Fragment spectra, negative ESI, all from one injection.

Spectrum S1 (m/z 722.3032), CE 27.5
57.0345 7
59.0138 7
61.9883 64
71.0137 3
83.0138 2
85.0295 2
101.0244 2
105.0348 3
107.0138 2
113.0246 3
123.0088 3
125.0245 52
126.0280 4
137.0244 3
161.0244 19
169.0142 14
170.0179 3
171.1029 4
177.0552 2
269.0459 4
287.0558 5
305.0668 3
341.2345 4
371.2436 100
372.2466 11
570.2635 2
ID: Tentative formulas, best first: C35H48NO15-, score 0.78. Assuming C35H48NO15-: peaks explained: 371.2436 C20H35O6-, 287.0558 C15H11O6-, 169.0142 C7H5O5-, 161.0244 C9H5O3-, 125.0245 C6H5O3-, 59.0138 C2H3O2-, 57.0345 C3H5O-.

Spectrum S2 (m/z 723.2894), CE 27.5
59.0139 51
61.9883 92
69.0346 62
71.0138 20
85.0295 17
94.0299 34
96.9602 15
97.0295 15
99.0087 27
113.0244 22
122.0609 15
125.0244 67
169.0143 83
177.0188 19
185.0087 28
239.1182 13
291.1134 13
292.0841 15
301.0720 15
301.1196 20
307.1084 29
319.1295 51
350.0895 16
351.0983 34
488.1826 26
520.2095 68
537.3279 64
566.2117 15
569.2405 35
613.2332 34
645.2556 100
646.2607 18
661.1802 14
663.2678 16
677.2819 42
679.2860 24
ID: Mass differences fit C2H4O2 to 663.2678, C8H13NO5 to 520.2095. Fragments with one fitting formula: 125.0244 C6H5O3-, 122.0609 C7H8NO-, 113.0244 C5H5O3-, 99.0087 C4H3O3-, 97.0295 C5H5O2-, 94.0299 C5H4NO-, 85.0295 C4H5O2-, 71.0138 C3H3O2-, 69.0346 C4H5O-, 59.0139 C2H3O2-. Often a marker: 113.0244 (hexuronic acid or hexose fragment); isomers are possible.

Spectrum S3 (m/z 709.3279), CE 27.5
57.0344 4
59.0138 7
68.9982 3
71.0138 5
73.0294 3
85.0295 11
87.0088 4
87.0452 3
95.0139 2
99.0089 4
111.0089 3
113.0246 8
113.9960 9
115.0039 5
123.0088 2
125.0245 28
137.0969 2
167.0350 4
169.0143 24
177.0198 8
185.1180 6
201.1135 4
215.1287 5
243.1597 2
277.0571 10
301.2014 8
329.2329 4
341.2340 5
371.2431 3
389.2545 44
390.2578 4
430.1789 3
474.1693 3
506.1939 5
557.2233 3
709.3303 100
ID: Tentative formulas, best first: C37H49N4O8S-, score 0.10. Fragments with one fitting formula: 137.0969 C9H13O-, 125.0245 C6H5O3-, 115.0039 C4H3O4-, 113.0246 C5H5O3-, 111.0089 C5H3O3-, 99.0089 C4H3O3-, 87.0452 C4H7O2-, 87.0088 C3H3O3-, 85.0295 C4H5O2-, 73.0294 C3H5O2-, 71.0138 C3H3O2-, 59.0138 C2H3O2-, 57.0344 C3H5O-. Often a marker: 113.0246 (hexuronic acid or hexose fragment); isomers are possible.

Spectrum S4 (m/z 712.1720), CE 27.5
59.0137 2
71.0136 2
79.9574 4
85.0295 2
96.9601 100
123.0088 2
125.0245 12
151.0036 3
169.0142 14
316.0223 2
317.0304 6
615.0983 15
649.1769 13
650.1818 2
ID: Tentative formulas, best first: C34H34NO14S-, score 0.17. Fragments with one fitting formula: 125.0245 C6H5O3-.

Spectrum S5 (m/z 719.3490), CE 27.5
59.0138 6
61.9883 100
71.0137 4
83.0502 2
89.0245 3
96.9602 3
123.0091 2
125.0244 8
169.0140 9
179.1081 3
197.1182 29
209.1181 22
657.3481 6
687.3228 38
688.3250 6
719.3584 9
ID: Tentative composition C34H55O16-. Some main peaks are unassigned, so the spectrum may be mixed.

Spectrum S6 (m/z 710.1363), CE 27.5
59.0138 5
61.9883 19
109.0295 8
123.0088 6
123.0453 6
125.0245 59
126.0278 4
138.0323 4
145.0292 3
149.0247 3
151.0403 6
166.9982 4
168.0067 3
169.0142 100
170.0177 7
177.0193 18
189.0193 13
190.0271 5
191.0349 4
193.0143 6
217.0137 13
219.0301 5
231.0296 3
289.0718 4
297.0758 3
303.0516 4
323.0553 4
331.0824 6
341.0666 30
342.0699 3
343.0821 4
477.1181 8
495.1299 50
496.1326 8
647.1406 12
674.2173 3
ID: Fragments with one fitting formula: 125.0245 C6H5O3-, 123.0453 C7H7O2-, 109.0295 C6H5O2-.

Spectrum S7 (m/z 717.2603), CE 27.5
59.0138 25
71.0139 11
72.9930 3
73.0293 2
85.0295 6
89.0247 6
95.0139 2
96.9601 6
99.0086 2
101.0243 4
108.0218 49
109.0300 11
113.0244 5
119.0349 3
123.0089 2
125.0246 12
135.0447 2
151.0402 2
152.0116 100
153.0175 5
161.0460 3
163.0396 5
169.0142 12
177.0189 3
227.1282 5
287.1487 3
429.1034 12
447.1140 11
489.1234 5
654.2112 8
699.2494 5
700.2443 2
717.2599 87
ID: Fragments with one fitting formula: 125.0246 C6H5O3-, 113.0244 C5H5O3-, 109.0300 C6H5O2-, 89.0247 C3H5O3-, 85.0295 C4H5O2-, 71.0139 C3H3O2-, 59.0138 C2H3O2-.

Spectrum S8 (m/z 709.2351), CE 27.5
107.0137 4
123.0089 12
124.0166 9
125.0245 24 C6H5O3-
139.0038 4
139.0402 5 C7H7O3-
140.0113 2
151.0038 5
168.0064 6
169.0142 34 C7H5O5-
313.0567 9 C13H13O9-
453.1036 100 C20H21O12-
454.1068 11
ID: Tentative composition C33H41O17-. (p = 0.79).

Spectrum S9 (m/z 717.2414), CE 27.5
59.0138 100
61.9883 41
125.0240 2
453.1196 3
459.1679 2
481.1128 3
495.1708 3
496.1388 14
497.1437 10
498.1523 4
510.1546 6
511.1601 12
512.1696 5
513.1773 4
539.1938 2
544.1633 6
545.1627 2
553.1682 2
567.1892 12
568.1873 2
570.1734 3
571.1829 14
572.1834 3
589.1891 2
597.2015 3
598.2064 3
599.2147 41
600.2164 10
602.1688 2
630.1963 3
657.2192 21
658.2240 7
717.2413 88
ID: Mass differences fit C6H10O4 to 571.1829. Fragments with one fitting formula: 59.0138 C2H3O2-.

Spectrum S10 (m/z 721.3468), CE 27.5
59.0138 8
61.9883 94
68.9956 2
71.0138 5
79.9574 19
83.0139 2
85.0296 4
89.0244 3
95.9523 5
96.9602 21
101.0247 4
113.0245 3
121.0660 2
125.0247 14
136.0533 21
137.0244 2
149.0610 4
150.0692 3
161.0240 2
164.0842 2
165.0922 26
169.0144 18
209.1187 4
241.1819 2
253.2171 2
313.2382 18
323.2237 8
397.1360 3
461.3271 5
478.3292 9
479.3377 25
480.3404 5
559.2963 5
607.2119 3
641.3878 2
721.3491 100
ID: Fragments with one fitting formula: 125.0247 C6H5O3-, 59.0138 C2H3O2-.

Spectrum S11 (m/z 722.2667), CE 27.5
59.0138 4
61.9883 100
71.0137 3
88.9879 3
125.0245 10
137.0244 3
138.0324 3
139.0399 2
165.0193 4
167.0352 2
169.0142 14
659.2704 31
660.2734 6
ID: Tentative formulas, best first: C34H44NO16-, score 0.80. Assuming C34H44NO16-: fragment formulas: 169.0142 C7H5O5-, 125.0245 C6H5O3-.

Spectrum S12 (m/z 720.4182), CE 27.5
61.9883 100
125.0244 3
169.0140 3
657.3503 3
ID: Tentative formulas, best first: C35H62NO14-, score 0.81.

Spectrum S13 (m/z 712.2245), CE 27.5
59.0137 2
61.9883 5
124.0168 5
125.0244 50 C6H5O3-
126.0280 2
161.0244 4 C9H5O3-
169.0141 100 C7H5O5-
170.0176 5
193.0136 2
317.1756 6 C19H25O4-
479.2075 4
497.2188 6 C28H33O8-
649.2286 5
ID: C35H38NO15-; most likely C35H39NO15 as [M-H]-. No structure assigned. (p = 0.82).

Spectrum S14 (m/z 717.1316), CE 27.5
57.0342 4
71.0139 15 C3H3O2-
96.9600 12
107.0135 4
109.0295 4 C6H5O2-
115.0037 12 C4H3O4-
121.0296 97 C7H5O2-
123.0091 4
124.0166 4
125.0245 30 C6H5O3-
137.0244 4
150.0324 10
151.0036 10
155.0353 4
165.0553 6 C9H9O3-
169.0143 30 C7H5O5-
177.0199 5 C9H5O4-
178.9981 4
191.0556 4
237.0400 12 C11H9O6-
242.0227 5
259.0227 5
270.0172 6
271.0244 24
272.0276 4
273.0405 5 C14H9O6-
287.0216 19
313.0560 10 C13H13O9-
315.9845 5
316.0218 98
317.0298 25 C15H9O8-
325.0575 4
444.2177 4
468.8745 4
479.0787 100
480.0812 17
ID: Tentative composition C32H29O19-. (p = 0.88).

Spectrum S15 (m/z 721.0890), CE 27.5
59.0137 3
63.0240 2
65.0031 4 C4HO-
71.0140 3
83.0137 4
92.9420 2
107.0138 10
109.0294 5 C6H5O2-
113.0244 3
121.0295 4
123.0087 2
125.0245 11 C6H5O3-
137.0246 19 C7H5O3-
145.0142 2
151.0036 34
165.0191 4
169.0143 9 C7H5O5-
178.9989 25
240.0963 2
316.0216 6
317.0301 100 C15H9O8-
318.0330 6
352.8504 2
479.0812 4
483.1277 4
497.1447 3
499.9816 2
631.0928 33
632.0978 8
ID: Tentative composition C30H25O21-. (p = 0.57).

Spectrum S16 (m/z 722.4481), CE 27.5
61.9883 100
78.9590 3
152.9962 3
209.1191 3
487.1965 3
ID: Tentative formulas, best first: C32H69NO14P-, score 0.13.

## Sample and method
Study organism: Calliandra haematocephala
MS platform: Q Exactive
Dataset: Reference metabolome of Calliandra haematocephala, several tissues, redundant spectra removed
